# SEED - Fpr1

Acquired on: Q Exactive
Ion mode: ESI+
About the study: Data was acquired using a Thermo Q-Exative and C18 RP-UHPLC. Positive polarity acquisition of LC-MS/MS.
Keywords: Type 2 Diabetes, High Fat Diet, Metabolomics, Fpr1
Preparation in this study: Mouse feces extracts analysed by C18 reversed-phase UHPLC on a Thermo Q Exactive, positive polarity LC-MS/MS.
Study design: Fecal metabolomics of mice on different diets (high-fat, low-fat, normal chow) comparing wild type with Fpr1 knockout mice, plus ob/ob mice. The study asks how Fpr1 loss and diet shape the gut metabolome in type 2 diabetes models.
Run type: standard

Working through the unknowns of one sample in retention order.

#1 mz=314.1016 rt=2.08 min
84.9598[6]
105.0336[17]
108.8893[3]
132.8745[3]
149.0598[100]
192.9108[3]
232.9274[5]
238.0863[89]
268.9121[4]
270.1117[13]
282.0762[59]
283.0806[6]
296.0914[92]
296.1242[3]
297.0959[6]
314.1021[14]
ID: Likely formula C17H15NO5 ([M+H]+, ion C17H16NO5+). This scan alone may not settle the call. Estimated probability 0.86.
Assigned peaks: 105.0336 C7H5O+; 149.0598 C9H9O2+; 238.0863 C15H12NO2+ (loss of C2H4O3); 270.1117 C16H16NO3+ (loss of CO2); 282.0762 C16H12NO4+ (loss of CH4O); 296.0914 C17H14NO4+ (loss of H2O); 314.1021 C17H16NO5+ (precursor)

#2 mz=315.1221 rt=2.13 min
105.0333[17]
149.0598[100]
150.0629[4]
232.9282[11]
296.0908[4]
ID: [M+H]+ of C18H18O5; probably Diethylene glycol dibenzoate, O=C(OCCOCCOC(=O)c1ccccc1)c1ccccc1 or a near isomer. Estimated probability 0.88.
Chance of each structure for C18H18O5 [M+H]+: Diethylene glycol dibenzoate, O=C(OCCOCCOC(=O)c1ccccc1)c1ccccc1 42%; something else 58%
Assigned peaks: 105.0333 C7H5O+; 149.0598 C9H9O2+

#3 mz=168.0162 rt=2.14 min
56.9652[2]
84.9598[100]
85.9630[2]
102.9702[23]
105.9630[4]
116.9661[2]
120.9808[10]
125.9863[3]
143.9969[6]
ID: Likely inorganic or metal-containing ion. Estimated probability 0.80.

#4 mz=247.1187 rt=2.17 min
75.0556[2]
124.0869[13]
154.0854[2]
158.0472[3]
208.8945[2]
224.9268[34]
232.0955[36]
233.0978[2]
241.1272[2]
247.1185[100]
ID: Ion formula probably C12H15N4O2+. Estimated probability 0.61.
Assigned peaks: 75.0556 C2H7N2O+; 124.0869 C6H10N3+; 154.0854 C8H12NO2+ (loss of C4H3N3); 232.0955 C11H12N4O2+•; 247.1185 C12H15N4O2+ (precursor)

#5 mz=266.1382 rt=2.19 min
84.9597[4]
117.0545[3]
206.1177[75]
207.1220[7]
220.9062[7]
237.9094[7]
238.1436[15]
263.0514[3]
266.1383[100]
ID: Ion formula probably C14H20NO4+. Estimated probability 0.71.
Assigned peaks: 117.0545 C5H9O3+; 206.1177 C12H16NO2+ (loss of C2H4O2); 238.1436 C13H20NO3+ (loss of CO); 266.1383 C14H20NO4+ (precursor)

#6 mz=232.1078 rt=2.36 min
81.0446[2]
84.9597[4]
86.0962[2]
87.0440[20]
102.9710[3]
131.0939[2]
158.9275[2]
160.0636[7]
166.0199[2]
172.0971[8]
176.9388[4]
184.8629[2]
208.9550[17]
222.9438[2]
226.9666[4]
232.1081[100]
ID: Likely formula C12H13N3O2 ([M+H]+, ion C12H14N3O2+).

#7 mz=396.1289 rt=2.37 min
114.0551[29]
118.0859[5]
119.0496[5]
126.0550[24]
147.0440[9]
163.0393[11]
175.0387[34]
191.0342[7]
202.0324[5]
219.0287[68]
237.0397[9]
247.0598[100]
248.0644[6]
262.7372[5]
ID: Formula candidates: C18H22NO9+ 0.75; C19H26NO4S2+ 0.11. Assuming C18H22NO9+: main product ions: 247.0598 C13H11O5+, 237.0397 C11H9O6+, 219.0287 C11H7O5+, 191.0342 C10H7O4+, 175.0387 C10H7O3+, 163.0393 C9H7O3+, 147.0440 C9H7O2+, 119.0496 C8H7O+.

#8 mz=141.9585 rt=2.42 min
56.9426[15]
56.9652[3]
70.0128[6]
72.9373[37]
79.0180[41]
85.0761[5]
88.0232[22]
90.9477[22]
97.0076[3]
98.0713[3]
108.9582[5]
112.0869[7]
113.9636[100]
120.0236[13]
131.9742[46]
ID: Likely inorganic or metal-containing ion. Estimated probability 0.80.

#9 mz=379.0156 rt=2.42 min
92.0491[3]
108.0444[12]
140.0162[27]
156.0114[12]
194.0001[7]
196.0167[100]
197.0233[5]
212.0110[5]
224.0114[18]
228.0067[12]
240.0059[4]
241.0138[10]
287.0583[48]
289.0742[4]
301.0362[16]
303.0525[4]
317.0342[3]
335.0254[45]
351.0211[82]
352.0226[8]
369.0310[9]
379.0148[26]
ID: Mass differences fit CO to 351.0211, CO2 to 335.0254.

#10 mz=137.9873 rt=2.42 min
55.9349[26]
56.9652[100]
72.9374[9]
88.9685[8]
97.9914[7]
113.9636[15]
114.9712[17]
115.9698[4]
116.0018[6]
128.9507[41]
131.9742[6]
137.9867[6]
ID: Likely inorganic or metal-containing ion. Estimated probability 0.80.

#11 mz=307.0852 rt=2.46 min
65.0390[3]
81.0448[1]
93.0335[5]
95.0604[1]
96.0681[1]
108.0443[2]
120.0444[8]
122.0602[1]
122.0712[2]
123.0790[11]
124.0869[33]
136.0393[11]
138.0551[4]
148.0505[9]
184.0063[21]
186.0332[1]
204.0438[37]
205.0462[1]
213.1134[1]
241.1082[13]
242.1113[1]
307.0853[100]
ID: [M+H]+ of C13H14N4O3S, probably Cc1cc(C)nc(NS(=O)(=O)c2ccc(NC=O)cc2)n1. Estimated probability 0.73.
Chance of each structure for C13H14N4O3S [M+H]+: Cc1cc(C)nc(NS(=O)(=O)c2ccc(NC=O)cc2)n1 73%; something else 27%
Assigned peaks: 65.0390 C5H5+; 93.0335 C6H5O+; 95.0604 C5H7N2+; 108.0443 C6H6NO+; 120.0444 C7H6NO+ (*c1ccc(NC=O)cc1); 122.0712 C6H8N3+ (*Nc1nc(C)cc(C)n1); 123.0790 C6H9N3+•; 124.0869 C6H10N3+ (*Nc1nc(C)cc(C)n1); 136.0393 C7H6NO2+; 138.0551 C7H8NO2+; 148.0505 C7H6N3O+; 184.0063 C7H6NO3S+ (*S(=O)(=O)c1ccc(NC=O)cc1); 204.0438 C6H10N3O3S+; 241.1082 C13H13N4O+ (loss of H2O2S); 307.0853 C13H15N4O3S+ (precursor)

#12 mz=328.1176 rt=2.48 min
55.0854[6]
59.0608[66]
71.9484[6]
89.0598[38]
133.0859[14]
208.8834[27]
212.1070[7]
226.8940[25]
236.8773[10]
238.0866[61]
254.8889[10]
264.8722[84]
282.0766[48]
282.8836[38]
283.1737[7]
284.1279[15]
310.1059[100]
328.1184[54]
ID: Likely formula C18H17NO5 ([M+H]+, ion C18H18NO5+).

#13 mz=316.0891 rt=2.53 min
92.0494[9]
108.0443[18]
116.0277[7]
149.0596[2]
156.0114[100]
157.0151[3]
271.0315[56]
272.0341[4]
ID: Mass differences fit C2H7N to 271.0315.

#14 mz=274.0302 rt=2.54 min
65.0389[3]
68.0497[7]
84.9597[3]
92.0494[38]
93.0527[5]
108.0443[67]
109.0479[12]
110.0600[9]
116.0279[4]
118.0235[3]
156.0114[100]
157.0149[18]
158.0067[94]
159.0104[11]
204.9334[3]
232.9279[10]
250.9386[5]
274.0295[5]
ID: No confident match or formula.

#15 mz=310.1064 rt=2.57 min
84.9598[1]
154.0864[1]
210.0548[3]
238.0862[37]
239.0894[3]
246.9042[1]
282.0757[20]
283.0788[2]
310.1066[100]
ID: Ion formula probably C18H16NO4+. Estimated probability 0.58.
Assigned peaks: 210.0548 C13H8NO2+; 238.0862 C15H12NO2+ (loss of C3H4O2); 282.0757 C16H12NO4+ (loss of C2H4); 310.1066 C18H16NO4+ (precursor)

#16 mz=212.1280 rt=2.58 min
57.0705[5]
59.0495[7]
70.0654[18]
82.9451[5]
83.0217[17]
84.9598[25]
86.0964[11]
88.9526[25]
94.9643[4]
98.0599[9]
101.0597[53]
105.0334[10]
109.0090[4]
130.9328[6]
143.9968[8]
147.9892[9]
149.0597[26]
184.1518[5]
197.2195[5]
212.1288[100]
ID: Ion formula probably C11H18NO3+. Estimated probability 0.88.
Assigned peaks: 57.0705 C4H9+; 59.0495 C3H7O+; 70.0654 C4H8N+; 86.0964 C5H12N+; 98.0599 C5H8NO+; 101.0597 C5H9O2+; 105.0334 C7H5O+; 149.0597 C9H9O2+ (loss of C2H9NO); 212.1288 C11H18NO3+ (precursor)

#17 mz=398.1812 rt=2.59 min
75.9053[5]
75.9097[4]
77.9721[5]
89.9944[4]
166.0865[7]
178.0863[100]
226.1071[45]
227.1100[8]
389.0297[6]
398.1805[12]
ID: Formula candidates: C19H28NO8+ 0.21.

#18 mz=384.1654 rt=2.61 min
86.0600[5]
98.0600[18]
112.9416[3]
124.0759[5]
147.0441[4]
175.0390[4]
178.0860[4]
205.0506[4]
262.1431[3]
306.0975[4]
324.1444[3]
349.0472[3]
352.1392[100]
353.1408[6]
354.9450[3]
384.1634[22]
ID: Mass differences fit CH4O to 352.1392. Formula candidates: C18H26NO8+ 0.44.

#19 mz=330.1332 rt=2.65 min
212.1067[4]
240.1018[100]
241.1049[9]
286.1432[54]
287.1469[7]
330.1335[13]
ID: Likely formula C18H19NO5 ([M+H]+, ion C18H20NO5+). Estimated probability 0.74.
Assigned peaks: 212.1067 C14H14NO+; 240.1018 C15H14NO2+ (loss of C3H6O3); 286.1432 C17H20NO3+ (loss of CO2); 330.1335 C18H20NO5+ (precursor)

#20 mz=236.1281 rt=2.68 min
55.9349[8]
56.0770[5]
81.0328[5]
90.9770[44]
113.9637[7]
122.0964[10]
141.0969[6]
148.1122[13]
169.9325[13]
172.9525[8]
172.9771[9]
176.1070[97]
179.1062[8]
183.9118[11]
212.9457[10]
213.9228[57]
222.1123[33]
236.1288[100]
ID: Likely formula C13H17NO3 ([M+H]+, ion C13H18NO3+). Estimated probability 0.73.
Assigned peaks: 81.0328 C5H5O+; 122.0964 C8H12N+; 148.1122 C10H14N+ (loss of C3H4O3); 176.1070 C11H14NO+ (loss of C2H4O2); 179.1062 C11H15O2+ (loss of C2H3NO); 222.1123 C12H16NO3+ (loss of CH2); 236.1288 C13H18NO3+ (precursor)

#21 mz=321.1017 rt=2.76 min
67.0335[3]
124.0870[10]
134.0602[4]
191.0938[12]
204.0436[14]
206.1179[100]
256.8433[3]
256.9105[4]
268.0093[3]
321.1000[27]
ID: [M+H]+ of C14H16N4O3S, probably N4-Acetylsulfamethazine, CC(=O)Nc1ccc(S(=O)(=O)Nc2nc(C)cc(C)n2)cc1. Estimated probability 0.73.
Chance of each structure for C14H16N4O3S [M+H]+: N4-Acetylsulfamethazine, CC(=O)Nc1ccc(S(=O)(=O)Nc2nc(C)cc(C)n2)cc1 73%; CC(=O)Nc1ccc(S(=O)(=O)Nc2cc(C)nc(C)n2)cc1 7%; something else 20%
Assigned peaks: 124.0870 C6H10N3+ (*Nc1nc(C)cc(C)n1); 204.0436 C6H10N3O3S+; 206.1179 C12H16NO2+; 321.1000 C14H17N4O3S+ (precursor)

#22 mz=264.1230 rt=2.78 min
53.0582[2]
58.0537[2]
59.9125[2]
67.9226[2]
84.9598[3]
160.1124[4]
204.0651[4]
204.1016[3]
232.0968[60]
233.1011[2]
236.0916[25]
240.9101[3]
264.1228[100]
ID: Likely formula C14H17NO4 ([M+H]+, ion C14H18NO4+). Estimated probability 0.86.
Assigned peaks: 160.1124 C11H14N+; 204.0651 C11H10NO3+ (loss of C3H8O); 204.1016 C12H14NO2+ (loss of C2H4O2); 232.0968 C13H14NO3+ (loss of CH4O); 236.0916 C12H14NO4+ (loss of C2H4); 264.1228 C14H18NO4+ (precursor)
